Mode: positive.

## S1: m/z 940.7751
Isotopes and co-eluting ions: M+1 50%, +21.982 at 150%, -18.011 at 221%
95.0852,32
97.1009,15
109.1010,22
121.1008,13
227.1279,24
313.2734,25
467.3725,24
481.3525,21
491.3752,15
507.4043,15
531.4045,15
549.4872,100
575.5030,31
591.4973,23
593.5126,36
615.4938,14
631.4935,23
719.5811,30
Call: Best ion formula, uncertain: C57H107KNO6+. Another ion of the same compound would help confirm this. (p = 0.67). Retention time: 7.7 min. Energy setting: 35.
Peaks:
95.0852 C7H11+
97.1009 C7H13+
109.1010 C8H13+
121.1008 C9H13+
227.1279 C12H19O4+
313.2734 C19H37O3+
467.3725 C28H51O5+
481.3525 C28H49O6+
507.4043 C31H55O5+
531.4045 C33H55O5+
549.4872 C35H65O4+
575.5030 C37H67O4+
591.4973 C37H67O5+
593.5126 C37H69O5+
631.4935 C39H67O6+

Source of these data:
Species: Homo sapiens
Mass spectrometer: Obitrap ID-X Tribrid
Sample metadata: material: tibial bone; time: 2-10 days (fresh, pre-placement); method: reversed-phase C18, positive ESI, lipidomics; clinical group: deceased body donor; decomposition stage: Fresh
Data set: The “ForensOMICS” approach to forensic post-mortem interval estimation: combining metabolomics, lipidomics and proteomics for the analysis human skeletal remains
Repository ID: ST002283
